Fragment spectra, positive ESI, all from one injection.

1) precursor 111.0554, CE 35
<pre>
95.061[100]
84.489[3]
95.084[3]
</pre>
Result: Ion formula probably C5H7N2O+. A better scan would help confirm this. Retention 354 s.

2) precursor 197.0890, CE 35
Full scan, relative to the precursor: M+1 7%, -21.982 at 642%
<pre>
152.068[100] C6H11NNaO2+ loss of CH3NO
197.089[47] C7H14N2NaO3+ precursor
180.064[4]
179.080[3]
</pre>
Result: Ion C7H14N2NaO3+, likely [M+Na]+ of C7H14N2O3; structure open. Class: Carboxylic acids and derivatives. A better scan would help confirm this. Retention 376 s.
Ranked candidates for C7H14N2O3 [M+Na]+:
- N-epsilon-Formyl-L-lysine, NC(CCCCNC=O)C(=O)O, p=16%
- other, p=84%

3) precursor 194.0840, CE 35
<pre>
194.084[100] C7H16NO3S+ precursor
72.081[52] C4H10N+
123.011[28] C3H7O3S+ loss of C4H9N
147.080[17]
70.066[14] C4H8N+
135.043[12]
71.073[5]
141.021[5]
148.097[2] C6H14NO3+ loss of CH2S
78.935[2]
</pre>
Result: Ion formula probably C7H16NO3S+. Retention 364 s.

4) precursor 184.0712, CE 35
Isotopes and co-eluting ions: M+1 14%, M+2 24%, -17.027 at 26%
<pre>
110.071[100] C5H8N3+ histidine immonium
156.076[76] C6H10N3O2+ loss of CO
184.073[10] C7H10N3O3+ precursor
95.061[9] C5H7N2+ loss of C2H3NO3
111.056[5] C5H7N2O+ loss of C2H3NO2
138.065[5] C6H8N3O+ loss of CH2O2
75.045[5] C3H7O2+
</pre>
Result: Likely 2-formamido-3-(1H-imidazol-5-yl)propanoic acid, O=CNC(Cc1cnc[nH]1)C(=O)O (C7H9N3O3, [M+H]+). Class: Carboxylic acids and derivatives. Retention 316 s.
Ranked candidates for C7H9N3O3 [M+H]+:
- 2-formamido-3-(1H-imidazol-5-yl)propanoic acid, O=CNC(Cc1cnc[nH]1)C(=O)O, p=72%
- other, p=28%

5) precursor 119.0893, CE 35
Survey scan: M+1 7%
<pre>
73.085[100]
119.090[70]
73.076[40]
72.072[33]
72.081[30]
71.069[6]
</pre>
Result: Ion formula C5H12NO2+; adduct and structure open. The selected precursor is its M+1 isotope peak. Retention 348 s.

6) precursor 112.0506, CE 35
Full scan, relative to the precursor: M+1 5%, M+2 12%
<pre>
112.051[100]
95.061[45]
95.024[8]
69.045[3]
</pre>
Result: Ion formula C4H6N3O+; adduct and structure open. Retention 331 s.

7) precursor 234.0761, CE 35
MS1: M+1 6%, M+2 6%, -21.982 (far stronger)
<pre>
144.993[100] C3H6NaO3S+ loss of C4H11NO
234.076[36] C7H17NNaO4S+ precursor
112.073[17] C4H11NNaO+
163.003[6] C3H8NaO4S+ loss of C4H9N
116.071[6] C5H10NO2+
119.080[5]
217.106[4]
153.090[3]
118.077[3]
</pre>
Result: Tentatively C[N+](C)(CCO)CCCS(=O)(=O)[O-] (C7H17NO4S, [M+Na]+). Retention 354 s.
Ranked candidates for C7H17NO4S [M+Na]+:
- C[N+](C)(CCO)CCCS(=O)(=O)[O-], p=57%
- other, p=43%

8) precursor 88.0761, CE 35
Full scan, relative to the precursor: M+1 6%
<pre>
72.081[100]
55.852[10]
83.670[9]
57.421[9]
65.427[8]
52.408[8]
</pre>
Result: Ion formula C4H10NO+; adduct and structure open. A better scan would help confirm this. Retention 326 s.

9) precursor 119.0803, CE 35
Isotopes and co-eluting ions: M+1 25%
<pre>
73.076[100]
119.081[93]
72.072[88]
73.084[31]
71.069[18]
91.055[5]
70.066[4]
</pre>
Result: Precursor loses CH2O2 to 73.076. Fragments with one fitting formula: 73.076 C3H9N2+. Formula: undetermined. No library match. Retention 360 s.

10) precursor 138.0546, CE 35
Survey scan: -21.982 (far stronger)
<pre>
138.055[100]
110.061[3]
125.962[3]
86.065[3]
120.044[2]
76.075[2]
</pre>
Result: Ion formula C7H8NO2+; adduct and structure open. Retention 341 s.

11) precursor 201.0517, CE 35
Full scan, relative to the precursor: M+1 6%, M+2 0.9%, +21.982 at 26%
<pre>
71.050[100] C4H7O+
119.070[71] C5H11O3+ (*CC(CO)(CO)CO)
101.060[60] C5H9O2+ loss of H5O4P
83.050[42] C5H7O+
82.990[25] H4O3P+
137.081[16]
89.060[13] C4H9O2+
165.031[5] C5H10O4P+ loss of 2 H2O
</pre>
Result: Likely OCC(CO)(CO)COP(O)O (C5H13O6P, [M+H]+). Retention 328 s.
Ranked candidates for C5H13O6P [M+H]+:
- OCC(CO)(CO)COP(O)O, p=72%
- other, p=28%

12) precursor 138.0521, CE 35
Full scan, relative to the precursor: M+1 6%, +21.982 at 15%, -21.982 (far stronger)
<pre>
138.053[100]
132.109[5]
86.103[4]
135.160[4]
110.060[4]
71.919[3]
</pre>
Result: Ion formula probably C5H9NNaO2+. This ion alone may not settle the call. Retention 363 s.

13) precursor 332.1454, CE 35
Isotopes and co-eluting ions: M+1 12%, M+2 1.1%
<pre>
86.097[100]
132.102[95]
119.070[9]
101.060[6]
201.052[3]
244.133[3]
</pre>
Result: Fragments with one fitting formula: 119.070 C5H11O3+, 86.097 C5H12N+. Commonly read as 86.097 (leucine or isoleucine immonium), though other structures fit. Tentative formulas, best first: C16H23NNaO5+ (91% of fragment height). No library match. Retention 313 s.

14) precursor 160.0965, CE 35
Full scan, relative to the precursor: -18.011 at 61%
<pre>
116.071[100] C5H10NO2+ loss of C2H4O
116.017[68]
98.097[66] C6H12N+ loss of CH2O3
88.022[57]
84.045[56] C4H6NO+ loss of C3H8O2
145.050[37]
130.059[36]
112.876[30]
57.056[27]
</pre>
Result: Ion C7H14NO3+, likely [M+H]+ of C7H13NO3; structure open. Retention 325 s.
Ranked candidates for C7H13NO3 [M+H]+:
- 3-hydroxy-2-(prop-2-enylamino)butanoic acid, C=CCNC(C(=O)O)C(C)O, p=20%
- 2-(cyclopropylamino)-3-hydroxybutanoic acid, CC(O)C(NC1CC1)C(=O)O, p=9%
- other, p=71%

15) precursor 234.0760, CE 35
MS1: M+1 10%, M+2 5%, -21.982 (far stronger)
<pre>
144.993[100] C3H6NaO3S+ loss of C4H11NO
234.076[34] C7H17NNaO4S+ precursor
112.073[17] C4H11NNaO+
217.107[6]
163.004[4]
155.071[4]
</pre>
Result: Tentatively C[N+](C)(CCO)CCCS(=O)(=O)[O-] (C7H17NO4S, [M+Na]+). Retention 376 s.
Ranked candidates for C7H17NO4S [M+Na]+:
- C[N+](C)(CCO)CCCS(=O)(=O)[O-], p=59%
- other, p=41%

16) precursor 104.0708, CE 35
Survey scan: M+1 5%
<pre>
58.066[100] C3H8N+ loss of CH2O2
104.071[75] C4H10NO2+ precursor
86.060[41] C4H8NO+ loss of H2O
61.011[6]
57.034[6] C3H5O+ loss of CH5NO
</pre>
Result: Likely 3-aminoisobutanoic acid, CC(CN)C(=O)O (C4H9NO2, [M+H]+). Retention 325 s.
Ranked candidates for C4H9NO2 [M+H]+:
- 3-aminoisobutanoic acid, CC(CN)C(=O)O, p=70%
- other, p=30%

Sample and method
Sample origin: Mus musculus
Mass spectrometer: Thermo Q Exactive Orbitrap
Health: normal pregnancy (euglycemic)
Material: fetal brain
Genotype: wild type dam
Treatment: 13C-glucose infusion of dam for 3 hours
Time: embryonic day 10
Sample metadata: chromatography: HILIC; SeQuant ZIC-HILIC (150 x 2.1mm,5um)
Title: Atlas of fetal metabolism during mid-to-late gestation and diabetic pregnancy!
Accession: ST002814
